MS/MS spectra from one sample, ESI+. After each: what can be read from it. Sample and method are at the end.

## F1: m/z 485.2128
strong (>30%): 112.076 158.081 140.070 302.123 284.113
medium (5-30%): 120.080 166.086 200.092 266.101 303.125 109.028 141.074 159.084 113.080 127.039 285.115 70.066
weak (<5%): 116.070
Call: By mass alone: 127.039 C6H7O3+, 120.080 C8H10N+, 112.076 C6H10NO+, 109.028 C6H5O2+. Candidate ion formulas, none certain: C22H33N2O10+, score 0.45. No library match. Eluted at 0.5 min.

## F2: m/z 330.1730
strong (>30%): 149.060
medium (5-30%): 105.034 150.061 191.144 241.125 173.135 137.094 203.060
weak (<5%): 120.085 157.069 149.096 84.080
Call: Best ion formula, uncertain: C16H28NO4S+. Eluted at 3.3 min.
Fragment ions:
241.125 C13H21O2S+ loss of C3H7NO2
191.144 C13H19O+
157.069 C8H13OS+
149.096 C10H13O+
149.060 C9H9O2+
120.085 C5H14NS+
105.034 C7H5O+
84.080 C5H10N+

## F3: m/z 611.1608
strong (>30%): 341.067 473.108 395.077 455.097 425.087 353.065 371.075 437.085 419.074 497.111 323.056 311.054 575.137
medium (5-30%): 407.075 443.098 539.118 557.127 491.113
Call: The ion is C27H31O16+. Eluted at 3.2 min.

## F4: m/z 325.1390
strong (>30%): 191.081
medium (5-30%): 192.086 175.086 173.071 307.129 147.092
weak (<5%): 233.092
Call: Likely Quinoxalinedione + 2Methyl +, Cc1cc2[nH]c(=O)c(=O)n(CC(O)C(O)C(O)CO)c2cc1C (C15H20N2O6, [M+H]+). Eluted at 3.2 min.
Possible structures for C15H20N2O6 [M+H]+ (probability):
Quinoxalinedione + 2Methyl +, Cc1cc2[nH]c(=O)c(=O)n(CC(O)C(O)C(O)CO)c2cc1C 0.79
Cc1cc2[nH]c(=O)c(=O)[nH]c2c(CC(O)C(O)C(O)CO)c1C 0.05
other 0.16
Fragment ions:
307.129 C15H19N2O5+ loss of H2O
191.081 C10H11N2O2+
175.086 C10H11N2O+
173.071 C10H9N2O+
147.092 C9H11N2+

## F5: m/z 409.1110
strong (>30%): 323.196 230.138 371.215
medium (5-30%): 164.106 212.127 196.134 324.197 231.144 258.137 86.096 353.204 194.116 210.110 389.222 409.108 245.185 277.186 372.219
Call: By mass alone: 86.096 C5H12N+. No formula scored well. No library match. Eluted at 3.2 min.

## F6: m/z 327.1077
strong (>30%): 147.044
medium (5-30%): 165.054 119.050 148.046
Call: [M+H]+ of C15H18O8; probably Coumaroyl Hexoside, O=C(C=Cc1ccc(O)cc1)OC1OC(CO)C(O)C(O)C1O or a near isomer. Likely class: Cinnamic acids and derivatives. Eluted at 2.0 min.
Possible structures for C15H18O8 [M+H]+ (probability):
Coumaroyl Hexoside, O=C(C=Cc1ccc(O)cc1)OC1OC(CO)C(O)C(O)C1O 0.33
O=C(O)C=Cc1ccc(OC2OC(CO)C(O)C(O)C2O)cc1 0.07
O=C(C=Cc1ccccc1O)OC1OC(CO)C(O)C(O)C1O 0.04
O=C(C=Cc1ccc(O)cc1)OCC1OC(O)C(O)C(O)C1O 0.03
O=c1ccc2c(o1)CC(OC1OC(CO)C(O)C(O)C1O)C=C2 0.03
other 0.50
Fragment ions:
165.054 C9H9O3+
147.044 C9H7O2+
119.050 C8H7O+

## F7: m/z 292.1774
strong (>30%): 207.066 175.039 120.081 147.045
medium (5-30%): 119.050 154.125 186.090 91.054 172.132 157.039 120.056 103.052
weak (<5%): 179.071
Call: By mass alone: 120.081 C8H10N+, 91.054 C7H7+. No formula scored well. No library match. Eluted at 1.5 min.

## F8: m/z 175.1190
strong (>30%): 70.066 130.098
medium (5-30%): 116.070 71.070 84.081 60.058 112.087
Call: Likely Arginine, NC(N)=NCCCC(N)C(=O)O (C6H14N4O2, [M+H]+). Eluted at 0.2 min.

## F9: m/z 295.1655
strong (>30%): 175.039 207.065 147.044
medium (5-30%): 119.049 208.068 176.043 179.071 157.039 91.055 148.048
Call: The ion is C15H23N2O4+. Eluted at 2.8 min.
Fragment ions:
207.065 C11H11O4+ loss of C4H12N2
179.071 C10H11O3+
157.039 C9H5N2O+
147.044 C9H7O2+
119.049 C8H7O+
91.055 C7H7+

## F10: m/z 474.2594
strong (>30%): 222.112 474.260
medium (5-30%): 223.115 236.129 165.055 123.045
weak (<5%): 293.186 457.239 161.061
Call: Likely Di-dihydrocaffeoyl spermidine, O=C(CCc1ccc(O)c(O)c1)NCCCCNCCCNC(=O)CCc1ccc(O)c(O)c1 (C25H35N3O6, [M+H]+). Eluted at 3.2 min.
Possible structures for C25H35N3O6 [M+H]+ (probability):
Di-dihydrocaffeoyl spermidine, O=C(CCc1ccc(O)c(O)c1)NCCCCNCCCNC(=O)CCc1ccc(O)c(O)c1 0.79
NCCCCN(CCCNC(=O)CCc1ccc(O)c(O)c1)C(=O)CCc1ccc(O)c(O)c1 0.06
NCCCNCCCCN(C(=O)CCc1ccc(O)c(O)c1)C(=O)CCc1ccc(O)c(O)c1 0.03
NCCCN(CCCCNC(=O)CCc1ccc(O)c(O)c1)C(=O)CCc1ccc(O)c(O)c1 0.03
other 0.09
Fragment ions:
474.260 C25H36N3O6+ (precursor)
293.186 C16H25N2O3+
236.129 C13H18NO3+
222.112 C12H16NO3+
165.055 C9H9O3+
123.045 C7H7O2+

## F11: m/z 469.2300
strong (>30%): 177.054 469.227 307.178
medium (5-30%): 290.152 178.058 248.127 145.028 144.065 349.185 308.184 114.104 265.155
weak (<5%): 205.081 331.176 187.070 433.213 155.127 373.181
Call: Likely formula C21H32N4O8 ([M+H]+, ion C21H33N4O8+). Eluted at 2.8 min.
Fragment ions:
469.227 C21H33N4O8+ (precursor)
265.155 C14H21N2O3+
177.054 C10H9O3+
144.065 C6H10NO3+
114.104 C5H12N3+

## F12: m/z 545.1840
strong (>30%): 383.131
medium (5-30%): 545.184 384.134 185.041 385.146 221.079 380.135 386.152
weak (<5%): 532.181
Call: Neutral losses: C6H10O5 to 383.131, C12H20O10 to 221.079. No formula scored well. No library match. Eluted at 3.3 min.

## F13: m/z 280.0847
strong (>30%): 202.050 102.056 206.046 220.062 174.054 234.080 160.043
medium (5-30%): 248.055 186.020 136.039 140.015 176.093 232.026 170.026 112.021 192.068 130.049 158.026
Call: Neutral losses: CH2O2 to 234.080. By mass alone: 102.056 C4H8NO2+. No formula scored well. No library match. Eluted at 0.7 min.

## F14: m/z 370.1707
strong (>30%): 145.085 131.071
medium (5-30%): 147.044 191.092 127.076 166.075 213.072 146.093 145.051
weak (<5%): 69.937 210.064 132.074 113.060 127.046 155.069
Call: By mass alone: 145.051 C7H5N4+, 131.071 C6H11O3+, 127.076 C7H11O2+. No formula scored well. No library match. Eluted at 2.0 min.

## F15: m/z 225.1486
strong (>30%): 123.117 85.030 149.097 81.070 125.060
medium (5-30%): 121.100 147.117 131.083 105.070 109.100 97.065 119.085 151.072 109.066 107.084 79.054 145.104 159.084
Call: Likely formula C13H20O3 ([M+H]+, ion C13H21O3+). Eluted at 3.4 min.
Fragment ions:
149.097 C10H13O+ loss of C3H8O2
147.117 C11H15+ loss of C2H6O3
125.060 C7H9O2+
123.117 C9H15+
121.100 C9H13+
119.085 C9H11+
105.070 C8H9+
97.065 C6H9O+
81.070 C6H9+
79.054 C6H7+

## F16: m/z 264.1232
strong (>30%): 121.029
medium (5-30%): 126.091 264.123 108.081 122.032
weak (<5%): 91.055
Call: Likely formula C14H17NO4 ([M+H]+, ion C14H18NO4+). Eluted at 1.2 min.
Fragment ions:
264.123 C14H18NO4+ (precursor)
126.091 C7H12NO+
121.029 C7H5O2+
108.081 C7H10N+
91.055 C7H7+

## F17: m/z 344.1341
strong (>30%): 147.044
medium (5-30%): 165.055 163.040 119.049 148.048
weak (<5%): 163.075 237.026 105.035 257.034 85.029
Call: [M+NH4]+ of C15H18O8; a weak lead is Coumaroyl Hexoside, O=C(C=Cc1ccc(O)cc1)OC1OC(CO)C(O)C(O)C1O or something close to it. Likely class: Cinnamic acids and derivatives. Eluted at 2.0 min.
Possible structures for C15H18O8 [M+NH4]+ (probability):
Coumaroyl Hexoside, O=C(C=Cc1ccc(O)cc1)OC1OC(CO)C(O)C(O)C1O 0.55
O=C(C=Cc1ccccc1O)OC1OC(CO)C(O)C(O)C1O 0.05
O=C(C=Cc1ccc(O)cc1)OCC1OC(O)C(O)C(O)C1O 0.04
O=C(O)C=Cc1ccc(OC2OC(CO)C(O)C(O)C2O)cc1 0.04
other 0.32
Fragment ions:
165.055 C9H9O3+
163.075 C10H11O2+
163.040 C9H7O3+
147.044 C9H7O2+
119.049 C8H7O+

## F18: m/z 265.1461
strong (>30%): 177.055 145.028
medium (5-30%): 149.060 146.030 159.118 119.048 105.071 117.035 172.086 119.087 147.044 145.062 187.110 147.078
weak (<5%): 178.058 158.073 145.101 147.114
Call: By mass alone: 159.118 C12H15+, 105.071 C8H9+. No formula scored well. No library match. Eluted at 2.0 min.

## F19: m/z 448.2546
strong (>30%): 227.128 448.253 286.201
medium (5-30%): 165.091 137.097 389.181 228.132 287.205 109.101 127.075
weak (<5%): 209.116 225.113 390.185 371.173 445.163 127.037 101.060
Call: Neutral losses: C3H9N to 389.181, C6H10O5 to 286.201. By mass alone: 137.097 C9H13O+. No formula scored well. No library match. Eluted at 3.3 min.

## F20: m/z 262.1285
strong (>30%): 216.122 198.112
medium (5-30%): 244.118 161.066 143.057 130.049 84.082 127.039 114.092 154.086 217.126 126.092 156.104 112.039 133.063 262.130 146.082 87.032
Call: The ion is C11H20NO6+. Likely class: Carboxylic acids and derivatives. Eluted at 0.3 min.
Possible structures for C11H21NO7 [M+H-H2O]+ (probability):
CC(C)C(NCC(=O)C(O)C(O)C(O)CO)C(=O)O 0.14
N-(1-deoxy-fructopyranos-1-yl)-valine betaine, CC(C)C(NCC1(O)OCC(O)C(O)C1O)C(=O)O 0.08
N-(1-Deoxy-1-fructosyl)valine, CC(C)C(NCC1(O)OC(CO)C(O)C1O)C(=O)O 0.07
other 0.71
Fragment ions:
262.130 C11H20NO6+ (precursor)
244.118 C11H18NO5+ loss of H2O
198.112 C10H16NO3+ loss of CH2O2 + H2O
154.086 C8H12NO2+
146.082 C6H12NO3+
130.049 C5H8NO3+
127.039 C6H7O3+
126.092 C7H12NO+
114.092 C6H12NO+
112.039 C5H6NO2+
84.082 C5H10N+

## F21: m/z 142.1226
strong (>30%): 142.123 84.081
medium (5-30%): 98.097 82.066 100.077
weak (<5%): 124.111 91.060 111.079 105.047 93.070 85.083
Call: Tentatively Tropine, CN1C2CCC1CC(O)C2 (C8H15NO, [M+H]+). Eluted at 0.3 min.
Possible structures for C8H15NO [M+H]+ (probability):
Tropine, CN1C2CCC1CC(O)C2 0.67
other 0.33
Fragment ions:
142.123 C8H16NO+ (precursor)
100.077 C5H10NO+ loss of C3H6
98.097 C6H12N+ loss of C2H4O
93.070 C7H9+ loss of CH7NO
84.081 C5H10N+ loss of C3H6O
82.066 C5H8N+ loss of C3H8O

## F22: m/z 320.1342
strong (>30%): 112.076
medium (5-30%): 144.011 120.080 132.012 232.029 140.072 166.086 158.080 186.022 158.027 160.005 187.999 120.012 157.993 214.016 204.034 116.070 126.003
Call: Best ion formula, uncertain: C13H22NO8+. Eluted at 0.6 min.
Fragment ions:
166.086 C9H12NO2+
157.993 CH4NO8+
140.072 C7H10NO2+
126.003 CH4NO6+
116.070 C5H10NO2+
112.076 C6H10NO+

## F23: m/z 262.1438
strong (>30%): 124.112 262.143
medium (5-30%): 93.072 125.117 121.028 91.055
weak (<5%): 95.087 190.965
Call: [M+H]+ of C15H19NO3; a weak lead is Cochlearine, CN1C2CCC1CC(OC(=O)c1cccc(O)c1)C2 or something close to it. Eluted at 2.4 min.
Possible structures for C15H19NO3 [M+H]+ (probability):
Cochlearine, CN1C2CCC1CC(OC(=O)c1cccc(O)c1)C2 0.39
O-(4-Hydroxybenzoyl)tropine, CN1C2CCC1CC(OC(=O)c1ccc(O)cc1)C2 0.30
other 0.31
Fragment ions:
262.143 C15H20NO3+ (precursor)
124.112 C8H14N+
121.028 C7H5O2+
91.055 C7H7+

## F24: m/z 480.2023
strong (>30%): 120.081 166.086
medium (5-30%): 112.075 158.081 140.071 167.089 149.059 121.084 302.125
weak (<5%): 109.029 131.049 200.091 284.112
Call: By mass alone: 140.071 C7H10NO2+, 120.081 C8H10N+. No formula scored well. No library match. Eluted at 0.6 min.

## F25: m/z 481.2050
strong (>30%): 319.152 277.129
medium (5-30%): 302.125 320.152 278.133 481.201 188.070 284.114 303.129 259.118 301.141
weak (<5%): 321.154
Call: Neutral losses: C6H10O5 to 319.152. No formula scored well. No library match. Eluted at 1.0 min.

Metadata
Source given for the study: food metagenome
Mass spectrometer: maXis
Study design: Untargeted metabolomics survey of many fruits, vegetables and herbs as part of the Global FoodOmics project. Each food item is extracted with ethanol and profiled by LC-MS/MS, with solvent blanks between samples.
Preparation in this study: Standard ethanol extraction; C18 reversed-phase UHPLC; Bruker maXis Impact Q-TOF, positive polarity LC-MS/MS.
Extract: ethanol
Material: mini orange bell pepper
Method: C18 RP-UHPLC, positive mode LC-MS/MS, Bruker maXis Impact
Dataset: GFOP - Food - Plate2 fruit vegetable
